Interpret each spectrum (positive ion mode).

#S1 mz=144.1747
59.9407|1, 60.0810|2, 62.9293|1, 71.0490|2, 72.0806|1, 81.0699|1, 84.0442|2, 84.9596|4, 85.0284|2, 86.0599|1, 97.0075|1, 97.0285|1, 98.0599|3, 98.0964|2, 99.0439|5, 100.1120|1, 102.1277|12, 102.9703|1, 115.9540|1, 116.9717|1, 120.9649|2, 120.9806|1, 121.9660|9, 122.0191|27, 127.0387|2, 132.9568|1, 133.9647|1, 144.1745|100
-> Ion C9H22N+, likely [M+H]+ of C9H21N; structure open. Retention time: 0.3 min.

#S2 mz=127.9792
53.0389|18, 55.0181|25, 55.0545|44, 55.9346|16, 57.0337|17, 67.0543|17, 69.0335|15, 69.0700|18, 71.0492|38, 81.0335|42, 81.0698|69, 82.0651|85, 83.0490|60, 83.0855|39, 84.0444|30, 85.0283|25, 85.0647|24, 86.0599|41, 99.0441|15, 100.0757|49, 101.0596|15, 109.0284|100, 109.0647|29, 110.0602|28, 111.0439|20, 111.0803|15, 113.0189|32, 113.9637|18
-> No formula scored well. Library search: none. Retention time: 0.4 min.

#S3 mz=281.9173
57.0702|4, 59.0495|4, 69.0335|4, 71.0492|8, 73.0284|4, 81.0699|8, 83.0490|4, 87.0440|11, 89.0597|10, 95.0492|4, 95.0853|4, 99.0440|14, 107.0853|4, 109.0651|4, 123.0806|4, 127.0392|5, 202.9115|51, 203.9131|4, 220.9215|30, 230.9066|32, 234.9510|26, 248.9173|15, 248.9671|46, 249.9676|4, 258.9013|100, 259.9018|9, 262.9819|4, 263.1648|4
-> Small ions: 81.0699 C6H9+, 71.0492 C4H7O+. No formula scored well. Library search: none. Retention time: 0.4 min.

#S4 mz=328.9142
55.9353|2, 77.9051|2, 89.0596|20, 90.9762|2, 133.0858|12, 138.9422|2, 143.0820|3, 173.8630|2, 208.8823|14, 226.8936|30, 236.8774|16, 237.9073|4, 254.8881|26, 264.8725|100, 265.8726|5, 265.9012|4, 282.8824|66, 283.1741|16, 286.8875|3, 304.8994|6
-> Reads as inorganic or metal-containing ion. Retention time: 0.5 min.

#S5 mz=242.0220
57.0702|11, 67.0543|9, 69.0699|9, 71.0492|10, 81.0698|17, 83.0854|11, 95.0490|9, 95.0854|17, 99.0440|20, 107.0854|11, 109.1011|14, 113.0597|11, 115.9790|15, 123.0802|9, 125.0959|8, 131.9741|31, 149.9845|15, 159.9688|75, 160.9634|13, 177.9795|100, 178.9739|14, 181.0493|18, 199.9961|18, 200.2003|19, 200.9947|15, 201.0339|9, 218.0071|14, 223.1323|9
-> Reads as iron adduct ion (FeC7H12N3O3+). Retention time: 0.7 min.

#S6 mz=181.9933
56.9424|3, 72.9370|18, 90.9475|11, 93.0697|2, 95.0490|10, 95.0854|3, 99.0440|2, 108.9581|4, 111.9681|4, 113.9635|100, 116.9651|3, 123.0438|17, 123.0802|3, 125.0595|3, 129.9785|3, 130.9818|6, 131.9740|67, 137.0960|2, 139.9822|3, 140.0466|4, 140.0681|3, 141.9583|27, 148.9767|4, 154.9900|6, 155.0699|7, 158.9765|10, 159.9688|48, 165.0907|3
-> Reads as inorganic or metal-containing ion. Retention time: 0.7 min.

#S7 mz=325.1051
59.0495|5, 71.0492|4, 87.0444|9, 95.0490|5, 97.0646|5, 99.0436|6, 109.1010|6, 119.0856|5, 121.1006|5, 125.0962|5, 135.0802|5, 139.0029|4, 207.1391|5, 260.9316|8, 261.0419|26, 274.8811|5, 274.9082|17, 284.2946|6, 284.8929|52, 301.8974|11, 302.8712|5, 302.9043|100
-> Small ions: 135.0802 C9H11O+, 119.0856 C9H11+, 109.1010 C8H13+, 99.0436 C5H7O2+, 87.0444 C4H7O2+, 59.0495 C3H7O+. No formula scored well. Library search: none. Retention time: 1.3 min.

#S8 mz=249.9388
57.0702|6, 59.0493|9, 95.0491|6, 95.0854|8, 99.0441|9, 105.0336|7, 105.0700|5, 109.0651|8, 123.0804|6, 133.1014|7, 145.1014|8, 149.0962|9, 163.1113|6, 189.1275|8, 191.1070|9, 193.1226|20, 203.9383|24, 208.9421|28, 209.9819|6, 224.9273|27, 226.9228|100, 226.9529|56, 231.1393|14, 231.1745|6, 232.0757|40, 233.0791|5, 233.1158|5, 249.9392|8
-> No formula scored well. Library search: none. Retention time: 1.8 min.

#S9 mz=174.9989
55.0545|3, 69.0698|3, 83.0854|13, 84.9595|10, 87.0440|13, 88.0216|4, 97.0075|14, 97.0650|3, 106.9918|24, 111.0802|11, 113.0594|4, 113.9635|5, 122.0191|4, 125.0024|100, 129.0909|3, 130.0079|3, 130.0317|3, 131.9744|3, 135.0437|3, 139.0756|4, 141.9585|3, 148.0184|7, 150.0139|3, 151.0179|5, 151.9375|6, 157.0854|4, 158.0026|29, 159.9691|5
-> No formula scored well. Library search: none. Retention time: 2.2 min.

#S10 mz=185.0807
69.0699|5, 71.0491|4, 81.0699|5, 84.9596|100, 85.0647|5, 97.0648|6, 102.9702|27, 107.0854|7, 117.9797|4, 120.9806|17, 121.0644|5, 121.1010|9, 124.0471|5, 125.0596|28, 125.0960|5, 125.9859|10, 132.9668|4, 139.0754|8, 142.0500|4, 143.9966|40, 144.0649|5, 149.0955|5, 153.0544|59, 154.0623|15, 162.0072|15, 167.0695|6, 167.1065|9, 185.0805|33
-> Ion C9H13O4+, likely [M+H]+ of C9H12O4; structure open. Much of the strong signal is not assigned to this ion. Retention time: 2.5 min.

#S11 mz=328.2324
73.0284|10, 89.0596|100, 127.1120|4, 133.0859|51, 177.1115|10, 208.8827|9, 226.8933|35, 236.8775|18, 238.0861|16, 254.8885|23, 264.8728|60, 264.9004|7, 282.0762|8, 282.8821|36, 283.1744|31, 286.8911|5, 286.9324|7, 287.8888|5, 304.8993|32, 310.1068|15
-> Tentative composition C14H34NO7+. Much of the strong signal is not assigned to this ion. Retention time: 2.6 min.

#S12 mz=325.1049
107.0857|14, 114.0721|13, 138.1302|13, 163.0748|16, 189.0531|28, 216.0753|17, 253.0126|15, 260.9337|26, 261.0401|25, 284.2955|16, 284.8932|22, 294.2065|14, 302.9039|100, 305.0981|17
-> Precursor loses HF to 305.0981. Small ions: 107.0857 C8H11+. No formula scored well. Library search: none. Retention time: 2.8 min.

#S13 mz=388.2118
74.0964|5, 87.0442|4 <C4H7O2+>, 89.0595|100, 133.0856|47, 163.0752|5 <C10H11O2+>, 177.1110|16, 273.1263|5 <C20H17O+>, 297.3379|5, 364.9105|6, 371.2276|18
-> Tentative composition C22H30NO5+. Retention time: 2.8 min.

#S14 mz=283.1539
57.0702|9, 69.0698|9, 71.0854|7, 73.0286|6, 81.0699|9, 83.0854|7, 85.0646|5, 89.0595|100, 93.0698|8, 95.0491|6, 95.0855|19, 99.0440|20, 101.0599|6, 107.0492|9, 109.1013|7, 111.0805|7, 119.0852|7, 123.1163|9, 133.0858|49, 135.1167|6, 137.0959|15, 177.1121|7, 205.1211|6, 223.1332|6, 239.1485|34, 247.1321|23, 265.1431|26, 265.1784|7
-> Precursor loses H2O to 265.1431, 2 H2O to 247.1321, C6H10O4 to 137.0959. Small ions: 137.0959 C9H13O+, 135.1167 C10H15+, 133.0858 C6H13O3+, 123.1163 C9H15+, 119.0852 C9H11+, 111.0805 C7H11O+, 109.1013 C8H13+, 107.0492 C7H7O+, 101.0599 C5H9O2+, 99.0440 C5H7O2+, 95.0855 C7H11+, 95.0491 C6H7O+, 93.0698 C7H9+, 89.0595 C4H9O2+, 85.0646 C5H9O+, 83.0854 C6H11+, 81.0699 C6H9+, 73.0286 C3H5O2+, 71.0854 C5H11+, 69.0698 C5H9+, 57.0702 C4H9+. Possible markers: 133.0858 (polyethylene glycol unit), 89.0595 (polyethylene glycol unit). No formula scored well. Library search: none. Retention time: 3.0 min.

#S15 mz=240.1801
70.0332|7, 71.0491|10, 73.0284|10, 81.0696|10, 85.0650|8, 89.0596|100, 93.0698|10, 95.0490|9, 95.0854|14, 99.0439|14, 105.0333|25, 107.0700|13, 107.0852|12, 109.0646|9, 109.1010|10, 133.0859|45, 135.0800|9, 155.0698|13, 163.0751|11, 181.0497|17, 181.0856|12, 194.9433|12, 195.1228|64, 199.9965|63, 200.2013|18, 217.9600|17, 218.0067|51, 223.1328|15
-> Ion C10H26NO5+, likely [M+NH4]+ of C10H22O5; structure open. Retention time: 3.2 min.

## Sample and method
Instrument: Q Exactive
Run type: blank
Method: C18 positive ESI Q Exactive Plus
Dataset: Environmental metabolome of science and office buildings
